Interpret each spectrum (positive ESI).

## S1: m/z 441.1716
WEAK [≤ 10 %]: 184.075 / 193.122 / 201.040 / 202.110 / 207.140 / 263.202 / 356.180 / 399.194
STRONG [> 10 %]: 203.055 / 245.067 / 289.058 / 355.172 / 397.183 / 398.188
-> Precursor loses CO2 to 397.183, C3H2O3 to 355.172. It comes off at 172 s.

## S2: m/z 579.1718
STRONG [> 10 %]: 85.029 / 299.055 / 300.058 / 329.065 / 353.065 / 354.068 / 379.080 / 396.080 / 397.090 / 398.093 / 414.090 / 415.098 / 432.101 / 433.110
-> C27H31O14+; most likely C27H30O14 as [M+H]+. No structure assigned. It comes off at 192 s.

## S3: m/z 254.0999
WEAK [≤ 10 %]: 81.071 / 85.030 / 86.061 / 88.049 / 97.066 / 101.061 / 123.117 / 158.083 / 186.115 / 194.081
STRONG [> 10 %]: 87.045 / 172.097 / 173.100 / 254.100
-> Tentatively 2-[acetyl(2-acetyloxyethyl)amino]ethyl acetate, CC(=O)OCCN(CCOC(C)=O)C(C)=O (C10H17NO5, [M+Na]+). Class: Carboxylic acids and derivatives. It comes off at 190 s.
Possible structures for C10H17NO5 [M+Na]+ (probability): 2-[acetyl(2-acetyloxyethyl)amino]ethyl acetate, CC(=O)OCCN(CCOC(C)=O)C(C)=O (65%); not listed (35%)
Assigned peaks: 87.045 = C4H7O2+; 123.117 = C9H15+; 172.097 = C8H14NO3+; 194.081 = C10H12NO3+; 254.100 = precursor

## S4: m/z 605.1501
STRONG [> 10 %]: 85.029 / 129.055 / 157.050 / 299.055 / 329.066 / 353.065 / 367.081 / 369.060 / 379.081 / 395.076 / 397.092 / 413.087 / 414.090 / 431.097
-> C28H29O15+; most likely C28H28O15 as [M+H]+. No structure assigned. Class: Flavonoids. It comes off at 181 s.
Assigned peaks: 85.029 = C4H5O2+; 129.055 = C6H9O3+; 157.050 = C7H9O4+; 299.055 = C16H11O6+; 329.066 = C17H13O7+; 353.065 = C19H13O7+; 367.081 = C20H15O7+; 369.060 = C19H13O8+; 379.081 = C21H15O7+; 395.076 = C21H15O8+; 397.092 = C21H17O8+; 413.087 = C21H17O9+; 431.097 = C21H19O10+

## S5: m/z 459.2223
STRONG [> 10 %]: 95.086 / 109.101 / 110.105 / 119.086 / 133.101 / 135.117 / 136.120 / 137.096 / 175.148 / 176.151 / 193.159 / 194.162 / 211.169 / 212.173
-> [M+H]+ of C22H34O10; a weak lead is CC1=CC(=O)CC(C)(C)C1CCC(C)OC1OC(COC(=O)CC(=O)O)C(O)C(O)C1O or something close to it. Class: Fatty Acyls. It comes off at 177 s.
Possible structures for C22H34O10 [M+H]+ (probability): CC1=CC(=O)CC(C)(C)C1CCC(C)OC1OC(COC(=O)CC(=O)O)C(O)C(O)C1O (67%); not listed (33%)
Assigned peaks: 95.086 = C7H11+; 109.101 = C8H13+; 119.086 = C9H11+; 133.101 = C10H13+; 135.117 = C10H15+; 137.096 = C9H13O+; 175.148 = C13H19+; 193.159 = C13H21O+; 211.169 = C13H23O2+

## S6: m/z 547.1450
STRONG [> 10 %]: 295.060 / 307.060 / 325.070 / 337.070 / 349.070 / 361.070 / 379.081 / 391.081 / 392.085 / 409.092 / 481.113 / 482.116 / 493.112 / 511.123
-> Ion formula C26H27O13+; adduct and structure open. Class: Flavonoids. It comes off at 183 s.
Assigned peaks: 295.060 = C17H11O5+; 307.060 = C18H11O5+; 325.070 = C18H13O6+; 337.070 = C19H13O6+; 349.070 = C20H13O6+; 379.081 = C21H15O7+; 409.092 = C22H17O8+; 481.113 = C25H21O10+; 493.112 = C26H21O10+; 511.123 = C26H23O11+

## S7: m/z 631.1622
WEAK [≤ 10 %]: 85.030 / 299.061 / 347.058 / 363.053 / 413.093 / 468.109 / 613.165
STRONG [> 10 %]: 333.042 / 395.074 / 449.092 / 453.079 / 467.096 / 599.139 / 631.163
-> [M+Na]+ of C28H32O15; a weak lead is COc1cc2oc(-c3ccc(O)c(O)c3)cc(=O)c2c(O)c1C1OC(CO)C(O)C(O)C1OC1OC(C)C(O)C(O)C1O or something close to it. It comes off at 188 s.
Assigned peaks: 333.042 = C10H14NaO11+; 363.053 = C11H16NaO12+; 395.074 = C19H16NaO8+; 453.079 = C21H18NaO10+; 467.096 = C22H20NaO10+; 599.139 = C27H28NaO14+; 631.163 = precursor

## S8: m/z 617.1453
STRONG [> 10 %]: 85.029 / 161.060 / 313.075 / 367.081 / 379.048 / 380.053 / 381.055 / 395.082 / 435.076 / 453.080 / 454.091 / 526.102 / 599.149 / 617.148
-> [M+Na]+ of C27H30O15; a weak lead is 2''-O-rhamnosylisoorietin, CC1OC(OC2C(c3c(O)cc4oc(-c5ccc(O)c(O)c5)cc(=O)c4c3O)OC(CO)C(O)C2O)C(O)C(O)C1O or something close to it. It comes off at 179 s.
Assigned peaks: 85.029 = C4H5O2+; 161.060 = C10H9O2+; 313.075 = C8H18NaO11+; 379.048 = C11H16NaO13+; 380.053 = C18H13NaO8+•; 453.080 = C21H18NaO10+; 617.148 = precursor

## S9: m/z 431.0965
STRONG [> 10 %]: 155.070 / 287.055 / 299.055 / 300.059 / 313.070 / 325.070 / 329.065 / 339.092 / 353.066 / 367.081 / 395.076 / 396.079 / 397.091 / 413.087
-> C21H19O10+; most likely C21H18O10 as [M+H]+. No structure assigned. Class: Flavonoids. It comes off at 181 s.
Possible structures for C21H18O10 [M+H]+ (probability): Derhamnosylmaysin, CC1OC(c2c(O)cc3oc(-c4ccc(O)c(O)c4)cc(=O)c3c2O)C(O)C(O)C1=O (12%); not listed (88%)
Assigned peaks: 155.070 = C8H11O3+; 287.055 = C15H11O6+; 299.055 = C16H11O6+; 325.070 = C18H13O6+; 329.065 = C17H13O7+; 353.066 = C19H13O7+; 367.081 = C20H15O7+; 395.076 = C21H15O8+; 413.087 = C21H17O9+

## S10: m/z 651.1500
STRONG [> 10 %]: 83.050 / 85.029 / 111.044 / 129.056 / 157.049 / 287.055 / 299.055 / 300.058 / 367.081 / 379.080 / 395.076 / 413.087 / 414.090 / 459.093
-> By mass alone: 85.029 C4H5O2+, 83.050 C5H7O+. It comes off at 188 s.

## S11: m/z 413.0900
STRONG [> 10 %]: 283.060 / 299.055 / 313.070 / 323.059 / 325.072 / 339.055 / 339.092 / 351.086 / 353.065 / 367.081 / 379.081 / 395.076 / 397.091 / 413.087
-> Ion formula probably C14H21O14+. May be an in-source fragment. Some main peaks are unassigned, so the spectrum may be mixed. It comes off at 180 s.

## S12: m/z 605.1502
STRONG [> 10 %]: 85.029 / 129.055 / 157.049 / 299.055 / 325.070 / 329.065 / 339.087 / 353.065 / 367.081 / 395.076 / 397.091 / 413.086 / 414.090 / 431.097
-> C28H29O15+; most likely C28H28O15 as [M+H]+. No structure assigned. Class: Flavonoids. It comes off at 187 s.
Assigned peaks: 85.029 = C4H5O2+; 129.055 = C6H9O3+; 157.049 = C7H9O4+; 299.055 = C16H11O6+; 325.070 = C18H13O6+; 329.065 = C17H13O7+; 339.087 = C19H15O6+; 353.065 = C19H13O7+; 367.081 = C20H15O7+; 395.076 = C21H15O8+; 397.091 = C21H17O8+; 413.086 = C21H17O9+; 431.097 = C21H19O10+

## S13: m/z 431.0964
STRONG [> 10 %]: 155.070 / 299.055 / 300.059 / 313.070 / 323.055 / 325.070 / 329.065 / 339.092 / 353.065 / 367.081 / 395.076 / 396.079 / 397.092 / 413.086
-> C21H19O10+; most likely C21H18O10 as [M+H]+. No structure assigned. Class: Flavonoids. It comes off at 190 s.
Possible structures for C21H18O10 [M+H]+ (probability): Derhamnosylmaysin, CC1OC(c2c(O)cc3oc(-c4ccc(O)c(O)c4)cc(=O)c3c2O)C(O)C(O)C1=O (12%); not listed (88%)
Assigned peaks: 155.070 = C8H11O3+; 299.055 = C16H11O6+; 313.070 = C17H13O6+; 323.055 = C18H11O6+; 325.070 = C18H13O6+; 329.065 = C17H13O7+; 353.065 = C19H13O7+; 367.081 = C20H15O7+; 395.076 = C21H15O8+; 413.086 = C21H17O9+

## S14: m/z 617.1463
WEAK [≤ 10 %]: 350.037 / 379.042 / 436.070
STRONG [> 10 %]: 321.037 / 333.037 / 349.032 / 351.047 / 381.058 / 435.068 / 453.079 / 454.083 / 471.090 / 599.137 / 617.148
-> [M+Na]+ of C27H30O15; probably 2''-O-rhamnosylisoorietin, CC1OC(OC2C(c3c(O)cc4oc(-c5ccc(O)c(O)c5)cc(=O)c4c3O)OC(CO)C(O)C2O)C(O)C(O)C1O or a near isomer. It comes off at 173 s.
Possible structures for C27H30O15 [M+Na]+ (probability): 2''-O-rhamnosylisoorietin, CC1OC(OC2C(c3c(O)cc4oc(-c5ccc(O)c(O)c5)cc(=O)c4c3O)OC(CO)C(O)C2O)C(O)C(O)C1O (33%); Orientin 2''-O-rhamnoside, CC1OC(OC2C(c3c(O)cc(O)c4c(=O)cc(-c5ccc(O)c(O)c5)oc34)OC(CO)C(O)C2O)C(O)C(O)C1O (4%); not listed (63%)
Assigned peaks: 321.037 = C16H10NaO6+; 333.037 = C17H10NaO6+; 349.032 = C17H10NaO7+; 351.047 = C17H12NaO7+; 379.042 = C18H12NaO8+; 381.058 = C18H14NaO8+; 435.068 = C21H16NaO9+; 453.079 = C21H18NaO10+; 471.090 = C21H20NaO11+; 599.137 = C27H28NaO14+; 617.148 = precursor

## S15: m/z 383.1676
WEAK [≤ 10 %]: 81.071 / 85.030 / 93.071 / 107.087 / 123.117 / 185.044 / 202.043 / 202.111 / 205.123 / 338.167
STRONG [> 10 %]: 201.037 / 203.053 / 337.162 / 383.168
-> C17H28NaO8+; most likely C17H28O8 as [M+Na]+. No structure assigned. It comes off at 180 s.
Assigned peaks: 185.044 = C8H9O5+; 201.037 = C6H10NaO6+; 203.053 = C6H12NaO6+; 337.162 = C16H26NaO6+; 383.168 = precursor

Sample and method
Sample origin: Zea mays
Acquired on: Q-Exactive
Study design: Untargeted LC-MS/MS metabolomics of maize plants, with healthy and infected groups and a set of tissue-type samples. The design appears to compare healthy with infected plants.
Method: Q-Exactive LC-MS/MS
Health: infected
Dataset: 3D-Maize I
Keywords: Maize, Metabolomics, LC-MS/MS
